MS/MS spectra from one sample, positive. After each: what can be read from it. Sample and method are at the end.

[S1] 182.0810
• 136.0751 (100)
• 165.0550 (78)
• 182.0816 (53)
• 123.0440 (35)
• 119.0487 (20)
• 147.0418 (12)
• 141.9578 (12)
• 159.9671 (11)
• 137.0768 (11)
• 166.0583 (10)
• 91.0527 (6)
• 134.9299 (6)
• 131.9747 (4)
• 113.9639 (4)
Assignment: Best structure, with high confidence: Tyrosine, NC(Cc1ccc(O)cc1)C(=O)O (C9H11NO3, [M+H]+). Class: Carboxylic acids and derivatives. This scan alone may not settle the call. Retention 0.3 min.
Ranked candidates for C9H11NO3 [M+H]+: 91% Tyrosine, NC(Cc1ccc(O)cc1)C(=O)O | 9% other
Fragment ions: m/z 182.0816 precursor | m/z 165.0550 C9H9O3+ (NH3 lost) | m/z 136.0751 C8H10NO+ tyrosine immonium | m/z 123.0440 C7H7O2+ (C2H5NO lost) | m/z 119.0487 C8H7O+ (CH5NO2 lost)

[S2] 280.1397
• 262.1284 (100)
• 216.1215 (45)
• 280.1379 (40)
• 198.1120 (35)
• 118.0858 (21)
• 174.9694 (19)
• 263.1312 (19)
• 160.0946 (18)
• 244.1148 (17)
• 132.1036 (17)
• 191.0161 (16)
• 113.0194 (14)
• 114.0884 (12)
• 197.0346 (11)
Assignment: Composition C11H22NO7+; not identified further. This scan alone may not settle the call. Retention 0.4 min.

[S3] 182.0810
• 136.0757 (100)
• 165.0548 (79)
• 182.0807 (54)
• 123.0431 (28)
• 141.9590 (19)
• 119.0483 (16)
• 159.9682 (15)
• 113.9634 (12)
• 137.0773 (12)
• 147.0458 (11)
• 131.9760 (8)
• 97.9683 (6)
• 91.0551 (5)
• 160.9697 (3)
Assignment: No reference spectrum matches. Ranked ion formulas (unconfirmed): C9H12NO3+ (score 0.85, explains 36%). The first would be C9H11NO3 as [M+H]+. Under C9H12NO3+: peaks explained: 165.0548 C9H9O3+, 136.0757 C8H10NO+, 123.0431 C7H7O2+, 119.0483 C8H7O+. Precursor loses NH3 to 165.0548, CH2O2 to 136.0757. Retention 0.4 min.

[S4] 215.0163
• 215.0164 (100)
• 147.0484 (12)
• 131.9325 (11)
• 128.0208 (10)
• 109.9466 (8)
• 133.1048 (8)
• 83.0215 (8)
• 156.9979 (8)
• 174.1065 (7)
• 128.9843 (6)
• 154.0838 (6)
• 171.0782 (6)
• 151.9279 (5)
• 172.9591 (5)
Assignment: Ion formula probably C6H8NaO7+. This scan alone may not settle the call. Retention 0.4 min.

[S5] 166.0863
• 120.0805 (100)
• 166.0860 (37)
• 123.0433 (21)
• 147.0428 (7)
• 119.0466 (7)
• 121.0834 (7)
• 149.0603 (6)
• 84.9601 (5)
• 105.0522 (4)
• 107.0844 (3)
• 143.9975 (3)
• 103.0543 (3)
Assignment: C9H12NO2+; most likely C9H11NO2 as [M+H]+. No structure assigned. This scan alone may not settle the call. Retention 0.4 min.
Ranked candidates: 24% Phenylalanine, NC(Cc1ccccc1)C(=O)O as [M+H]+ | 10% Cinnamic acid, O=C(O)C=Cc1ccccc1 as [M+NH4]+ | 66% other
Fragment ions: m/z 166.0860 precursor | m/z 149.0603 C9H9O2+ (NH3 lost) | m/z 123.0433 C7H7O2+ (C2H5N lost) | m/z 120.0805 C8H10N+ (CH2O2 lost)

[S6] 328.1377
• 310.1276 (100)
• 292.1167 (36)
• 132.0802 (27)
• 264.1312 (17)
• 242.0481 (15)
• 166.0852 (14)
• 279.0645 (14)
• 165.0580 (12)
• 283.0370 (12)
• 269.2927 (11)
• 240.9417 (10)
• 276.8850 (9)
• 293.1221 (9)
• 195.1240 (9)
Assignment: C15H22NO7+; most likely C15H21NO7 as [M+H]+. No structure assigned. This scan alone may not settle the call. Retention 0.6 min.
Fragment ions: m/z 310.1276 C15H20NO6+ (H2O lost) | m/z 292.1167 C15H18NO5+ (2 H2O lost) | m/z 166.0852 C9H12NO2+ | m/z 165.0580 C12H7N+• | m/z 132.0802 C9H10N+

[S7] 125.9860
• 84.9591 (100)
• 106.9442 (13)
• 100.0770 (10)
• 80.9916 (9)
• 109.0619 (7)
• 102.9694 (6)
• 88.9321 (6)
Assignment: Likely magnesium adduct ion: MgC3H4NOS+. Retention 0.6 min.

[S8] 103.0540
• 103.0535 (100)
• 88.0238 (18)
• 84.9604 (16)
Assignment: Ion formula probably C8H7+. This scan alone may not settle the call. Retention 0.6 min.

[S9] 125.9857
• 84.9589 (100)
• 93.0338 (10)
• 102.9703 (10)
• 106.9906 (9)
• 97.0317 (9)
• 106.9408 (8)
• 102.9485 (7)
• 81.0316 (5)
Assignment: Likely calcium adduct ion: CaC3H4NO2+. This scan alone may not settle the call. Retention 0.6 min.

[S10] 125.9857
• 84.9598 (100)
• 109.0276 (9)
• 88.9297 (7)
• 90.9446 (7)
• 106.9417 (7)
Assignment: Likely inorganic or metal-containing ion. Retention 0.7 min.

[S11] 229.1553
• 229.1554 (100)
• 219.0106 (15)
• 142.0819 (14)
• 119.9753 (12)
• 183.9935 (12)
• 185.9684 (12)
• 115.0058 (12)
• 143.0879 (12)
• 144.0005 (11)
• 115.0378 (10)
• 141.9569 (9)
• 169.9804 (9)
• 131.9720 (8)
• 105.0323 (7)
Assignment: Ion formula probably C11H21N2O3+. This scan alone may not settle the call. Retention 0.7 min.

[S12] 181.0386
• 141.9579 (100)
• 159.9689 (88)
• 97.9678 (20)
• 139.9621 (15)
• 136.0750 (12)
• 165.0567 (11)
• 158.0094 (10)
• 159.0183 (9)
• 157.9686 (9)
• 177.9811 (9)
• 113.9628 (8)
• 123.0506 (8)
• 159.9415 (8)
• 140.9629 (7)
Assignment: Likely inorganic or metal-containing ion. Retention 0.7 min.

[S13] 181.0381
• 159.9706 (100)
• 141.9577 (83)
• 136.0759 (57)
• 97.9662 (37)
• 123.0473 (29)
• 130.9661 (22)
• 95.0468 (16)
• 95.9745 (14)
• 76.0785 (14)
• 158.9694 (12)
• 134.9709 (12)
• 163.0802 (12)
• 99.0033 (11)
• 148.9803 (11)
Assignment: Likely inorganic or metal-containing ion. Retention 0.8 min.

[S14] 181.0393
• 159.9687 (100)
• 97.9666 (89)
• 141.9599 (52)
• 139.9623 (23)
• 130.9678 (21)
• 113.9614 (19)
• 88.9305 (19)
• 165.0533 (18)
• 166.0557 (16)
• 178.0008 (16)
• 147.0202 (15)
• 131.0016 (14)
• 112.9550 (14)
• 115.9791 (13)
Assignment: Likely inorganic or metal-containing ion. Retention 0.8 min.

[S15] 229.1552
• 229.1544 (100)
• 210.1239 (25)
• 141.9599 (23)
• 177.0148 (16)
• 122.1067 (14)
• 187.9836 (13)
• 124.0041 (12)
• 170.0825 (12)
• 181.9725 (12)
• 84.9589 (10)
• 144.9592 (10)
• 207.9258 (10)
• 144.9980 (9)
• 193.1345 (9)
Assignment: Ion formula probably C11H21N2O3+. This scan alone may not settle the call. Retention 0.8 min.

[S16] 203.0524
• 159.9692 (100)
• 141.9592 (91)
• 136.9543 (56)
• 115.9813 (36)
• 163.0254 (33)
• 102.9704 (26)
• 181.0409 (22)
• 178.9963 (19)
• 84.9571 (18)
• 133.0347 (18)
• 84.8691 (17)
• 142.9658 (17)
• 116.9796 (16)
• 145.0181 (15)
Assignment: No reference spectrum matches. No confident formula. Retention 0.8 min.

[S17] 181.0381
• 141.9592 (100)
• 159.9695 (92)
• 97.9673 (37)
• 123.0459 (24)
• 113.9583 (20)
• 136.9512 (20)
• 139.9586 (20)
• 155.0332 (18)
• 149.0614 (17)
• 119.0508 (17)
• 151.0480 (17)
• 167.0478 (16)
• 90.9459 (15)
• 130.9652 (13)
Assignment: Likely inorganic or metal-containing ion. Retention 0.9 min.

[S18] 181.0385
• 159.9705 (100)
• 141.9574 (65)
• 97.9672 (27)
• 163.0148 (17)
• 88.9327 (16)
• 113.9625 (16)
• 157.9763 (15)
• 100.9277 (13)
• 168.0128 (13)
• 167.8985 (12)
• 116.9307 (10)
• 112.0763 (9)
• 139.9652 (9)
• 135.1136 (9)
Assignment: Likely inorganic or metal-containing ion. Retention 0.9 min.

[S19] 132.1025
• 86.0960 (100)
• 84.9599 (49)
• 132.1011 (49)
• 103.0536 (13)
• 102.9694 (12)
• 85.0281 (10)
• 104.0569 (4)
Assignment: Tentatively Leucine, CC(C)CC(N)C(=O)O or a related isomer (C6H13NO2, [M+H]+). Class: Carboxylic acids and derivatives. Retention 0.9 min.
Ranked candidates for C6H13NO2 [M+H]+: 59% Leucine, CC(C)CC(N)C(=O)O | 5% Isoleucine, CCC(C)C(N)C(=O)O | 36% other
Fragment ions: m/z 132.1011 precursor | m/z 86.0960 C5H12N+ (CH2O2 lost)

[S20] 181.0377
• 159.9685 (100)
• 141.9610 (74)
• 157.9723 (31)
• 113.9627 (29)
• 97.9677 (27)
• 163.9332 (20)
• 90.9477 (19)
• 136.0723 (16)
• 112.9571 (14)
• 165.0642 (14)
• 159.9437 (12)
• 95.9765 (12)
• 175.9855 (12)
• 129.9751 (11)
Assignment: Likely inorganic or metal-containing ion. Retention 0.9 min.

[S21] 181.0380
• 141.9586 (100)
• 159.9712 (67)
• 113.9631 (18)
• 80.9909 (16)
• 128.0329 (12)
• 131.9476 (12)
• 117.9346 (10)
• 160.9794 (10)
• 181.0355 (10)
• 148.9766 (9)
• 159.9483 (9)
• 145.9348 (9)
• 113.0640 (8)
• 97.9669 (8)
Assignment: Likely inorganic or metal-containing ion. Retention 1.0 min.

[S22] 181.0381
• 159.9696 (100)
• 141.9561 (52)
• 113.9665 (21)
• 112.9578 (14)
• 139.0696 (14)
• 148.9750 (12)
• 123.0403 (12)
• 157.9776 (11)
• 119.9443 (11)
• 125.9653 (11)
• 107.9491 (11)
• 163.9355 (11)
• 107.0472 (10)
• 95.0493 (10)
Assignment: Likely inorganic or metal-containing ion. Retention 1.0 min.

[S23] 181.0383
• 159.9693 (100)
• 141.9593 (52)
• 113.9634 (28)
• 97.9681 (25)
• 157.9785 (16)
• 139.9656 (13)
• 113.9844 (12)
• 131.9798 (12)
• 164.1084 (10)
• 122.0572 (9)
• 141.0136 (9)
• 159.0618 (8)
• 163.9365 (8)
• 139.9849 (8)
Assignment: Likely inorganic or metal-containing ion. Retention 1.0 min.

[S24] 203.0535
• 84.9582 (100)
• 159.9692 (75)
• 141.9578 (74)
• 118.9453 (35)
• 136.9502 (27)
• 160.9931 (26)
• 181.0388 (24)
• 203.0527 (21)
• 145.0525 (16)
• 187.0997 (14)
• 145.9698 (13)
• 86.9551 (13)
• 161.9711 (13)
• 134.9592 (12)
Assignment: Ion formula probably C7H8N4NaO2+. Another ion of the same compound would help confirm this. Much of the strong signal is not assigned to this ion. Retention 1.1 min.

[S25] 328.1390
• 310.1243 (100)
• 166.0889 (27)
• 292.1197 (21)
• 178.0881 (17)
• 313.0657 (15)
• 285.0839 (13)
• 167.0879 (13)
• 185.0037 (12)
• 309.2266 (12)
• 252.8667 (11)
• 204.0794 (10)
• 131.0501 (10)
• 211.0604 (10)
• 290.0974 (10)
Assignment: Ion formula probably C15H22NO7+. Retention 1.1 min.

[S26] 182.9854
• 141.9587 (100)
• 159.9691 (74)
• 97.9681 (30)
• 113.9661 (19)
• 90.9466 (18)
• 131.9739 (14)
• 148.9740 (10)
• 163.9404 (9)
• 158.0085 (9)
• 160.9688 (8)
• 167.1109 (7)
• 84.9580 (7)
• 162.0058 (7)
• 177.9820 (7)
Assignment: Likely inorganic or metal-containing ion. Retention 1.2 min.

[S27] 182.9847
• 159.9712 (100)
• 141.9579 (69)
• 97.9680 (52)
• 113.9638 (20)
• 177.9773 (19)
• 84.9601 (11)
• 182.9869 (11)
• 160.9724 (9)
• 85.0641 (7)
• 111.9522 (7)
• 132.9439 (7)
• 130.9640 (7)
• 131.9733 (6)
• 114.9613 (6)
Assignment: Likely inorganic or metal-containing ion. Retention 1.2 min.

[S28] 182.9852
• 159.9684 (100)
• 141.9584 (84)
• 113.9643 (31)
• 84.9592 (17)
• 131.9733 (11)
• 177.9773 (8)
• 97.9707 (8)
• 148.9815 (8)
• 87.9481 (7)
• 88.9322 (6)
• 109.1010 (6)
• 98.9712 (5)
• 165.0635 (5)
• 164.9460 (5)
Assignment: Likely inorganic or metal-containing ion. Retention 1.2 min.

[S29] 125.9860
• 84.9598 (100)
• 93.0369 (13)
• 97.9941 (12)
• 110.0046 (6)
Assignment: Ion formula probably CH4NO4S+. Possibly formed in the source. Much of the strong signal is not assigned to this ion. Retention 1.2 min.

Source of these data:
Organism or sample type: Homo sapiens
Acquired on: maXis 4G
Preparation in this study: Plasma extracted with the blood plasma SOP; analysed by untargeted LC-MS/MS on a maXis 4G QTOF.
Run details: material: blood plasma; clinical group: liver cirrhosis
Data set: Nobel twin study blood plasma
Tags: blood, serum, twins, NAFLD, Cirrhosis
Repository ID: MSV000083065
